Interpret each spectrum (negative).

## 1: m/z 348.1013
{207.0551   100 "C13H7N2O-" | 304.0615   83}
Call: [M-H]- of C16H19N3O4S; a weak lead is Ampicillin, CC1(C)SC2C(NC(=O)C(N)c3ccccc3)C(=O)N2C1C(=O)O or something close to it. A better scan would help confirm this. Estimated probability 0.54. It comes off at 32.9 min. CE 35.
Candidates for C16H19N3O4S [M-H]-, with the chance of each: 0.54 Ampicillin, CC1(C)SC2C(NC(=O)C(N)c3ccccc3)C(=O)N2C1C(=O)O; 0.04 Penicillin T, CC1(C)SC2C(NC(=O)Cc3ccc(N)cc3)C(=O)N2C1C(=O)O; 0.42 not listed

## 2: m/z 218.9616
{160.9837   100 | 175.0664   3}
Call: Ion formula probably C8H5Cl2O3-. Much of the strong signal is not assigned to this ion. It comes off at 32.9 min. CE 35.

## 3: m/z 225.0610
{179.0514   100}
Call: Ion formula probably C7H13O8-. A better scan would help confirm this. Much of the strong signal is not assigned to this ion. It comes off at 32.9 min. CE 35.

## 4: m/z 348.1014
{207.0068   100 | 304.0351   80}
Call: [M-H]- of C16H19N3O4S; a weak lead is Ampicillin, CC1(C)SC2C(NC(=O)C(N)c3ccccc3)C(=O)N2C1C(=O)O or something close to it. A better scan would help confirm this. Estimated probability 0.54. It comes off at 32.9 min. CE 35.
Candidates for C16H19N3O4S [M-H]-, with the chance of each: 0.54 Ampicillin, CC1(C)SC2C(NC(=O)C(N)c3ccccc3)C(=O)N2C1C(=O)O; 0.04 Penicillin T, CC1(C)SC2C(NC(=O)Cc3ccc(N)cc3)C(=O)N2C1C(=O)O; 0.42 not listed

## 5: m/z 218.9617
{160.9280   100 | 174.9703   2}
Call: Ion formula probably C8H5Cl2O3-. A better scan would help confirm this. Much of the strong signal is not assigned to this ion. It comes off at 32.9 min. CE 35.

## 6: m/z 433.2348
{153.0316   100 "C4H10O4P-" | 170.9956   8}
Call: Tentatively the lipid LPA 18:2 (C21H39O7P, [M-H]-). A better scan would help confirm this. Estimated probability 0.67. It comes off at 32.9 min. CE 35.

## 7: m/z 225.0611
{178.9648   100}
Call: Ion formula probably C7H13O8-. A better scan would help confirm this. Much of the strong signal is not assigned to this ion. It comes off at 32.9 min. CE 35.

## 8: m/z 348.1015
{207.1159   100 "C11H15N2O2-" | 304.0647   86 "C15H14NO4S- (CH4N2 lost)"}
Call: [M-H]- of C16H19N3O4S; a weak lead is Ampicillin, CC1(C)SC2C(NC(=O)C(N)c3ccccc3)C(=O)N2C1C(=O)O or something close to it. A better scan would help confirm this. Estimated probability 0.54. It comes off at 32.9 min. CE 35.
Candidates for C16H19N3O4S [M-H]-, with the chance of each: 0.54 Ampicillin, CC1(C)SC2C(NC(=O)C(N)c3ccccc3)C(=O)N2C1C(=O)O; 0.04 Penicillin T, CC1(C)SC2C(NC(=O)Cc3ccc(N)cc3)C(=O)N2C1C(=O)O; 0.42 not listed

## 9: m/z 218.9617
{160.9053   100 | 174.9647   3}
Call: Ion formula C8H5Cl2O3-; adduct and structure open. A better scan would help confirm this. Much of the strong signal is not assigned to this ion. It comes off at 32.9 min. CE 35.

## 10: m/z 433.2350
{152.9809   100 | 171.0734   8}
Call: Ion formula probably C21H38O7P-. A better scan would help confirm this. Much of the strong signal is not assigned to this ion. It comes off at 32.9 min. CE 35.

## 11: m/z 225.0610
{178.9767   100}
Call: Ion formula probably C7H13O8-. A better scan would help confirm this. Much of the strong signal is not assigned to this ion. It comes off at 32.9 min. CE 35.

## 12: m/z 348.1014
{207.0402   100 "C9H7N2O4-" | 304.0598   77}
Call: [M-H]- of C16H19N3O4S; a weak lead is Ampicillin, CC1(C)SC2C(NC(=O)C(N)c3ccccc3)C(=O)N2C1C(=O)O or something close to it. A better scan would help confirm this. Estimated probability 0.54. It comes off at 33.0 min. CE 35.
Candidates for C16H19N3O4S [M-H]-, with the chance of each: 0.54 Ampicillin, CC1(C)SC2C(NC(=O)C(N)c3ccccc3)C(=O)N2C1C(=O)O; 0.04 Penicillin T, CC1(C)SC2C(NC(=O)Cc3ccc(N)cc3)C(=O)N2C1C(=O)O; 0.42 not listed

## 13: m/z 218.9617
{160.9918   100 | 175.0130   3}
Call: Ion formula probably C8H5Cl2O3-. A better scan would help confirm this. Much of the strong signal is not assigned to this ion. It comes off at 33.0 min. CE 35.

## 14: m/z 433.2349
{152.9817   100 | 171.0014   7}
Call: Ion formula probably C21H38O7P-. A better scan would help confirm this. It comes off at 33.0 min. CE 35.

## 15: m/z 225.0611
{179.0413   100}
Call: Ion formula probably C7H13O8-. A better scan would help confirm this. Much of the strong signal is not assigned to this ion. It comes off at 33.0 min. CE 35.

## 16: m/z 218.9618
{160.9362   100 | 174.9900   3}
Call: Ion formula C8H5Cl2O3-; adduct and structure open. A better scan would help confirm this. Much of the strong signal is not assigned to this ion. It comes off at 33.0 min. CE 35.

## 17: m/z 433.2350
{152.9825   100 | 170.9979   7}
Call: Ion formula probably C21H38O7P-. A better scan would help confirm this. It comes off at 33.0 min. CE 35.

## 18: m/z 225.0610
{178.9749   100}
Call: Ion formula probably C7H13O8-. A better scan would help confirm this. Much of the strong signal is not assigned to this ion. It comes off at 33.0 min. CE 35.

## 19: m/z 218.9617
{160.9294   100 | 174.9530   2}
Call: Ion formula C8H5Cl2O3-; adduct and structure open. A better scan would help confirm this. Much of the strong signal is not assigned to this ion. It comes off at 33.0 min. CE 35.

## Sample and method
Listed for the study as a whole: Jatropha curcas, blank sample
Instrument: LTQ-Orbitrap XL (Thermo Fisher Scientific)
Sample: dev stage: stage 3; tissue: fruit; isolate: KDRI2022_SE15_JC0003; organism: Jatropha curcas
Project: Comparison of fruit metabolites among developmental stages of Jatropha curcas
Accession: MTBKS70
